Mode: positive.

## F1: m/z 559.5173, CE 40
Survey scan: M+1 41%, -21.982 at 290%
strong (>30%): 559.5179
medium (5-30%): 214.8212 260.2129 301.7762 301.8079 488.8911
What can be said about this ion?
Reads as inorganic or metal-containing ion. Estimated probability 0.65. Retention 374 s.

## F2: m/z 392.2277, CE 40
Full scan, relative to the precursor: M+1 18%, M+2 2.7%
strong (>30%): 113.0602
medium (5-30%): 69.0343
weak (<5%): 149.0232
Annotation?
[M+NH4]+ of C18H30O8; best candidate, uncertain: C=C(C)C(=O)OCCOCCOCCOCCOCCOC(=O)C(=C)C. Estimated probability 0.68. Retention 372 s.
Structure candidates for C18H30O8 [M+NH4]+, most likely first: C=C(C)C(=O)OCCOCCOCCOCCOCCOC(=O)C(=C)C 68%; other 32%
Fragment ions: 69.0343: C4H5O+; 113.0602: C6H9O2+

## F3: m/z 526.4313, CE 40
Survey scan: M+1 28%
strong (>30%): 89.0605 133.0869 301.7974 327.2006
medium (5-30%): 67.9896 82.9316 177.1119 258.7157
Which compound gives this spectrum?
Ion formula probably C27H60NO8+. A better scan would help confirm this. Retention 372 s.

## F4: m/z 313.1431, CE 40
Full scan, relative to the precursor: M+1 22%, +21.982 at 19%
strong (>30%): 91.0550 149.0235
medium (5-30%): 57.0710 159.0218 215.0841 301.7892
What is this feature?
Likely Benzyl butyl phthalate, CCCCOC(=O)c1ccccc1C(=O)OCc1ccccc1 or a close isomer (C19H20O4, [M+H]+). Estimated probability 0.81. Retention 373 s.
Structure candidates for C19H20O4 [M+H]+, most likely first: Benzyl butyl phthalate, CCCCOC(=O)c1ccccc1C(=O)OCc1ccccc1 81%; other 19%
Fragment ions: 57.0710: C4H9+; 91.0550: C7H7+; 149.0235: C8H5O3+

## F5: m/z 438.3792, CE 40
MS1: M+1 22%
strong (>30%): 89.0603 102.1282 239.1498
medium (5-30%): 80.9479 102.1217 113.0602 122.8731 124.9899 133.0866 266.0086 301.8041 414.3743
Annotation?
Ion formula probably C23H52NO6+. Estimated probability 0.75. Retention 375 s.
Fragment ions: 113.0602: C6H9O2+; 239.1498: C10H23O6+

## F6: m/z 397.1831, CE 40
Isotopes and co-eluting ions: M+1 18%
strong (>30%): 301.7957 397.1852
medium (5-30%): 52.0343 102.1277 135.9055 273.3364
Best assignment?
The ion is C18H30NaO8+. This ion alone may not settle the call. Retention 373 s.

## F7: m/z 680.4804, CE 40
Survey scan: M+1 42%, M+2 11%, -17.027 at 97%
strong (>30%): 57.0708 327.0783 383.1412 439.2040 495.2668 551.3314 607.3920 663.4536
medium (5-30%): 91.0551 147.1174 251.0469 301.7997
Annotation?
Ion formula probably C42H67NO4P+. Retention 371 s.

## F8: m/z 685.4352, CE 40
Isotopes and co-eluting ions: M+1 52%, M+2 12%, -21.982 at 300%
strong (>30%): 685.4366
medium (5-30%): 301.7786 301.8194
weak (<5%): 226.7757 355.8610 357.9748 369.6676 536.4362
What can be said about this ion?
Ion formula probably C42H63NaO4P+. This ion alone may not settle the call. Retention 371 s.

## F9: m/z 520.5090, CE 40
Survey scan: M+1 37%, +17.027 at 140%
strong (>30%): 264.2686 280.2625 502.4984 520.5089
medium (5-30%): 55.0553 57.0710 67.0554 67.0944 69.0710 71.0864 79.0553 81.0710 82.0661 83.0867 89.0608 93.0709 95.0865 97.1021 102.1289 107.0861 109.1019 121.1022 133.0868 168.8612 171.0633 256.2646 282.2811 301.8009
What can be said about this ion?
Low-mass fragments fit 133.0868 C6H13O3+, 121.1022 C9H13+, 109.1019 C8H13+, 107.0861 C8H11+, 97.1021 C7H13+, 95.0865 C7H11+, 93.0709 C7H9+, 82.0661 C5H8N+, 71.0864 C5H11+. No formula scored well. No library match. Retention 372 s.

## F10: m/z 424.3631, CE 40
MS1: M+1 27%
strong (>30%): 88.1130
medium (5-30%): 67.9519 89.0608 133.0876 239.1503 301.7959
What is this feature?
Ion formula probably C22H50NO6+. Class: Organooxygen compounds. Estimated probability 0.86. Retention 375 s.
Fragment ions: 239.1503: C10H23O6+

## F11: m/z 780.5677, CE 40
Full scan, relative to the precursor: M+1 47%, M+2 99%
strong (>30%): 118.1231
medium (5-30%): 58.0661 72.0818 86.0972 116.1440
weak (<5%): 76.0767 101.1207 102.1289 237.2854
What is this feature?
Ion formula probably C43H84KNO6P+. This ion alone may not settle the call. Estimated probability 0.89. Retention 373 s.
Fragment ions: 58.0661: C3H8N+; 72.0818: C4H10N+; 76.0767: C3H10NO+; 86.0972: C5H12N+; 102.1289: C6H16N+; 116.1440: C7H18N+; 118.1231: C6H16NO+

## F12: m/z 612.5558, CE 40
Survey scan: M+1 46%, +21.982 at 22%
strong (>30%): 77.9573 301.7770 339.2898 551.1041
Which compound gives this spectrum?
Ion formula probably C37H74NO5+. Some main peaks are unassigned, so the spectrum may be mixed. Retention 373 s.

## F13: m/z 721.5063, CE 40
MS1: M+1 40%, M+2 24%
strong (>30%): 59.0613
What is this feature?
Ion formula probably C44H70N2O4P+. This ion alone may not settle the call. Estimated probability 0.72. Retention 371 s.
Fragment ions: 59.0613: C2H7N2+

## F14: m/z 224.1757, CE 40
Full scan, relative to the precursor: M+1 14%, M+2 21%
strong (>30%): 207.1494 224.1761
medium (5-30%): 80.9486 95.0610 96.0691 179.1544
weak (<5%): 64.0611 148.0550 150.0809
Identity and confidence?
Ion formula probably C12H22N3O+. The call may need more than this one scan. Retention 374 s.

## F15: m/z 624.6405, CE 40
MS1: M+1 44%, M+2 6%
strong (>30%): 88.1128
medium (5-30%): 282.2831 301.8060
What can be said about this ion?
Low-mass fragments fit 88.1128 C5H14N+. Ranked ion formulas (unconfirmed): C39H82N3O2+ (44% of fragment height). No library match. Retention 375 s.

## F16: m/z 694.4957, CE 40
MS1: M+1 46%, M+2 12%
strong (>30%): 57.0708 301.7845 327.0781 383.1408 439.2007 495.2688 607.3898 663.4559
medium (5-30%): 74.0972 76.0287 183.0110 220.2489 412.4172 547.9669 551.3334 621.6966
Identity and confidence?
Ion formula probably C43H69NO4P+. A better scan would help confirm this. Retention 372 s.

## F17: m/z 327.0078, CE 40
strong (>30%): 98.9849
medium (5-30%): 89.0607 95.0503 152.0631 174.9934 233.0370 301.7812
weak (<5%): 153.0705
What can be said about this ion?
Ion formula probably C9H19Cl3O4P+. Retention 373 s.

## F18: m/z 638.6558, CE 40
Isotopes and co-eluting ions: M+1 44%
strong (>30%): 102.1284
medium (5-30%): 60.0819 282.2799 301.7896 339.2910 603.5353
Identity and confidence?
Low-mass fragments fit 102.1284 C6H16N+. Ranked ion formulas (unconfirmed): C40H84N3O2+ (42% of fragment height). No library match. Retention 374 s.

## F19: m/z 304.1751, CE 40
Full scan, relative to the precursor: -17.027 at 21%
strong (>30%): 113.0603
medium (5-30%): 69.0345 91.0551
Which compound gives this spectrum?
Likely C=C(C)C(=O)OCCOCCOCCOC(=O)C(=C)C (C14H22O6, [M+NH4]+). Class: Carboxylic acids and derivatives. Estimated probability 0.75. Retention 374 s.
Structure candidates for C14H22O6 [M+NH4]+, most likely first: C=C(C)C(=O)OCCOCCOCCOC(=O)C(=C)C 75%; other 25%
Fragment ions: 69.0345: C4H5O+; 91.0551: C7H7+; 113.0603: C6H9O2+

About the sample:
MS platform: Thermo Q Exactive HF hybrid Orbitrap
Sample metadata: run type: blank
Dataset: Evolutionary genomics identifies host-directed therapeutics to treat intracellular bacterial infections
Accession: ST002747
